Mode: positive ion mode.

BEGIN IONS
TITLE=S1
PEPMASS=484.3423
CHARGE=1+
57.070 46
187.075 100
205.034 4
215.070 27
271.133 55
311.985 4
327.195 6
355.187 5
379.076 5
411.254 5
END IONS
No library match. Tentative formulas, best first: C30H46NO4+ 0.87. If right, neutral C30H45NO4, [M+H]+. Assuming C30H46NO4+: peaks explained: 411.254 C26H35O4+, 327.195 C21H27O3+, 271.133 C17H19O3+, 215.070 C13H11O3+, 187.075 C12H11O2+, 57.070 C4H9+. Retention 170 s.

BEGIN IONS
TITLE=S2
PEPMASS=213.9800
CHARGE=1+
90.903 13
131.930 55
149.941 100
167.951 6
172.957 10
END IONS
Reads as inorganic or metal-containing ion. Retention 171 s.

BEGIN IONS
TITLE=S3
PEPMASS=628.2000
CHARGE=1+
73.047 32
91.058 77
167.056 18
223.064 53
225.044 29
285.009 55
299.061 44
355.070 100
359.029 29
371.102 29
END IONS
Reads as siloxane background ion. Retention 172 s.

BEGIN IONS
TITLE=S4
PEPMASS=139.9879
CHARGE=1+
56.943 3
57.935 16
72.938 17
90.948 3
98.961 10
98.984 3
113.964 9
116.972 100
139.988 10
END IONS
Reads as inorganic or metal-containing ion. Retention 173 s.

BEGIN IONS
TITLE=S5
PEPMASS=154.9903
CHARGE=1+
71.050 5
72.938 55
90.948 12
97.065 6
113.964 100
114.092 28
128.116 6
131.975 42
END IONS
Reads as inorganic or metal-containing ion. Retention 174 s.

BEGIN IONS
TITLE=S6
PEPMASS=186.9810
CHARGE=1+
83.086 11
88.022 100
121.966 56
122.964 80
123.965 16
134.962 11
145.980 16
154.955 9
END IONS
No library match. No formula scored well. Losses from the precursor: CH2O2 + H2O to 122.964. Retention 174 s.

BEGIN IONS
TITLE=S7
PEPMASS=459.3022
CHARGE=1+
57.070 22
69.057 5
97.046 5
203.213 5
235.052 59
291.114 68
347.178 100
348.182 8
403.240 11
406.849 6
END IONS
Likely formula C28H43O3P ([M+H]+, ion C28H44O3P+). Class: Benzene and substituted derivatives. Retention 176 s.
Possible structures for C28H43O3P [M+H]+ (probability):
bis(2,4-ditert-butylphenyl) hydrogen phosphite, CC(C)(C)c1ccc(OP(O)Oc2ccc(C(C)(C)C)cc2C(C)(C)C)c(C(C)(C)C)c1, p=30%
bis(3,5-ditert-butylphenyl) hydrogen phosphite, CC(C)(C)c1cc(OP(O)Oc2cc(C(C)(C)C)cc(C(C)(C)C)c2)cc(C(C)(C)C)c1, p=3%
bis(3,4-ditert-butylphenyl) hydrogen phosphite, CC(C)(C)c1ccc(OP(O)Oc2ccc(C(C)(C)C)c(C(C)(C)C)c2)cc1C(C)(C)C, p=3%
something else, p=64%
Peaks:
57.070 C4H9+
235.052 C12H12O3P+
291.114 C16H20O3P+
347.178 C20H28O3P+
403.240 C24H36O3P+ (C4H8 lost)

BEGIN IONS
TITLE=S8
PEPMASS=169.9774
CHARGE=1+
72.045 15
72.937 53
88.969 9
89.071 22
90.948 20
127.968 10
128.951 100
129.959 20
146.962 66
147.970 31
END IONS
Reads as inorganic or metal-containing ion. Retention 176 s.

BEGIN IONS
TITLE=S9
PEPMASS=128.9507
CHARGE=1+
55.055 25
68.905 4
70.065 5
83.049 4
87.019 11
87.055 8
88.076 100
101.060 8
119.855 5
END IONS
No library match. No formula scored well. Retention 176 s.

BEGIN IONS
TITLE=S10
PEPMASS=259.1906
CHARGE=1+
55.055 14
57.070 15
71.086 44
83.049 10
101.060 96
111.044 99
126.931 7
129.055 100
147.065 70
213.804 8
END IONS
[M+H]+ of C14H26O4; probably Mono(2-ethylhexyl) adipate, CCCCC(CC)COC(=O)CCCCC(=O)O or a near isomer. Class: Fatty Acyls. Retention 178 s.
Possible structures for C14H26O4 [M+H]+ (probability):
Mono(2-ethylhexyl) adipate, CCCCC(CC)COC(=O)CCCCC(=O)O, p=30%
Diisobutyl adipate, CC(C)COC(=O)CCCCC(=O)OCC(C)C, p=4%
something else, p=66%
Peaks:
55.055 C4H7+
57.070 C4H9+
71.086 C5H11+
83.049 C5H7O+
101.060 C5H9O2+
111.044 C6H7O2+
129.055 C6H9O3+
147.065 C6H11O4+

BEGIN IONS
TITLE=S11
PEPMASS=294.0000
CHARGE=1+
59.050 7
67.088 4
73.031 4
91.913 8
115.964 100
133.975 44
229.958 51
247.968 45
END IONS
Reads as inorganic or metal-containing ion. Retention 180 s.

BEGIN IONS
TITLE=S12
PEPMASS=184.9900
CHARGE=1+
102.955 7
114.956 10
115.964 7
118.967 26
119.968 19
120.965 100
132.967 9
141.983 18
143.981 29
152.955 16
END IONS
Reads as inorganic or metal-containing ion. Retention 185 s.

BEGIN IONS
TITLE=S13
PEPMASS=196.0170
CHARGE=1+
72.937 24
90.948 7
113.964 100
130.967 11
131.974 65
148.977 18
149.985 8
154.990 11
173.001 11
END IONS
Reads as inorganic or metal-containing ion. Retention 190 s.

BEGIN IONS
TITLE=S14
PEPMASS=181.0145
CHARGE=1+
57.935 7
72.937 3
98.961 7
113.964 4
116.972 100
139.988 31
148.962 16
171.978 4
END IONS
Reads as inorganic or metal-containing ion. Retention 191 s.

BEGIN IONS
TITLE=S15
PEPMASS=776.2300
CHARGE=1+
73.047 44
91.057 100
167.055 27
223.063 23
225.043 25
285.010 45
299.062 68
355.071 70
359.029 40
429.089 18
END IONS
Reads as siloxane background ion. Retention 192 s.

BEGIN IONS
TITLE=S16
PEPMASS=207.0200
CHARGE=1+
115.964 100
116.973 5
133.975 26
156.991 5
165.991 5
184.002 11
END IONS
Reads as inorganic or metal-containing ion. A better scan would help confirm this. Retention 193 s.

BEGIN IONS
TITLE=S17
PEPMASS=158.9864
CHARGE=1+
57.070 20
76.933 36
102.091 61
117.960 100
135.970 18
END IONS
Reads as inorganic or metal-containing ion. Retention 194 s.

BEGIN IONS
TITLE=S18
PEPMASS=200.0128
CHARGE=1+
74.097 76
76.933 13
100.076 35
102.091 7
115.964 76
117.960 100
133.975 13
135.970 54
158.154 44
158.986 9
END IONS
Reads as inorganic or metal-containing ion. Retention 194 s.

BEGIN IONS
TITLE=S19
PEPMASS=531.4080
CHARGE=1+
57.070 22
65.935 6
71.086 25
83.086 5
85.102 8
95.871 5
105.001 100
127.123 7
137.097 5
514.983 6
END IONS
Ion formula probably C30H59O5S+. Retention 202 s.
Possible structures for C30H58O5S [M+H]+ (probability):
Didodecyl 3,3'-sulphinylbispropionate, CCCCCCCCCCCCOC(=O)CC[S+]([O-])CCC(=O)OCCCCCCCCCCCC, p=28%
CCCCCCCCCCCCOC(=O)CCSCCC(=O)OCCCCCCCCCCCCO (in silico), p=3%
something else, p=69%
Peaks:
57.070 C4H9+
71.086 C5H11+
83.086 C6H11+
85.102 C6H13+
105.001 C3H5O2S+

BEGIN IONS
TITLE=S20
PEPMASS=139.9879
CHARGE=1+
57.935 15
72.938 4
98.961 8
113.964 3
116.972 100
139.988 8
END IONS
Reads as inorganic or metal-containing ion. Retention 203 s.

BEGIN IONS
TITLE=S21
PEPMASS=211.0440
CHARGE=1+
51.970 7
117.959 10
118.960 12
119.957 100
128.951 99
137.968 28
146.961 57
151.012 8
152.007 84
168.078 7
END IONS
Reads as inorganic or metal-containing ion. Retention 205 s.

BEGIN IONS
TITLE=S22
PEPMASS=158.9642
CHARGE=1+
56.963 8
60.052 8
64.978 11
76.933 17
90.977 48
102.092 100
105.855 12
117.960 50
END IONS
Reads as inorganic or metal-containing ion. Retention 205 s.

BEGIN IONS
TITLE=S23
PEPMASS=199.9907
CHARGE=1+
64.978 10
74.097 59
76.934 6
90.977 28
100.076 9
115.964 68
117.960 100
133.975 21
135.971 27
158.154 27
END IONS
Reads as inorganic or metal-containing ion. Retention 206 s.

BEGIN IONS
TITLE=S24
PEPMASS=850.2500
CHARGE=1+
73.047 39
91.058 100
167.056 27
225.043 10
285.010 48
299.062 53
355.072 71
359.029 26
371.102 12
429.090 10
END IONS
Reads as siloxane background ion. Retention 207 s.

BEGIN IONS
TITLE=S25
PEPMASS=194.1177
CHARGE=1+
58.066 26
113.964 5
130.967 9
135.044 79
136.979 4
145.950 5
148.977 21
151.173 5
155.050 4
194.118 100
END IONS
Likely formula C11H16NO2 ([M]+, ion C11H16NO2+). Retention 208 s.
Possible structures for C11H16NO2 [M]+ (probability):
(3-carboxyphenyl)methyl-trimethylazanium, C[N+](C)(C)Cc1cccc(C(=O)O)c1, p=26%
(4-carboxyphenyl)methyl-trimethylazanium, C[N+](C)(C)Cc1ccc(C(=O)O)cc1, p=18%
something else, p=56%
Peaks:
58.066 C3H8N+
135.044 C8H7O2+ (C3H9N lost)
194.118 C11H16NO2+ precursor

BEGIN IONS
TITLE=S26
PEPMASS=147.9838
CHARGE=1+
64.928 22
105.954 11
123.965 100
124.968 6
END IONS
Reads as inorganic or metal-containing ion. Retention 208 s.

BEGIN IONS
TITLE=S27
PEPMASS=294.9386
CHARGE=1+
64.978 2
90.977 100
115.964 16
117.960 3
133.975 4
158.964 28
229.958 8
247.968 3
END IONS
Reads as inorganic or metal-containing ion. Retention 209 s.

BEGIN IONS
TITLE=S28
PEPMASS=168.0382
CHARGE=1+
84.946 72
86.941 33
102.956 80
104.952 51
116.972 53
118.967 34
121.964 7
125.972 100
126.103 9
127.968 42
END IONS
Reads as inorganic or metal-containing ion. Retention 210 s.

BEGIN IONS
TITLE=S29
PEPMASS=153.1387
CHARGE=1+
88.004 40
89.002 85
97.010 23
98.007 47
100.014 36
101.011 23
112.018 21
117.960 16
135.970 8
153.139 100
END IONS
The ion is C9H17N2+. This ion alone may not settle the call. Some main peaks are unassigned, so the spectrum may be mixed. Retention 212 s.

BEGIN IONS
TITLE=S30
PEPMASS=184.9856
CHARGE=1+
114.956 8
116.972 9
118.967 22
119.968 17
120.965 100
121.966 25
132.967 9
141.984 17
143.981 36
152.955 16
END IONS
Reads as inorganic or metal-containing ion. Retention 216 s.

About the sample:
Mass spectrometer: Q Exactive
This injection: run type: blank
Study: ONR Primary - Rat - fecal
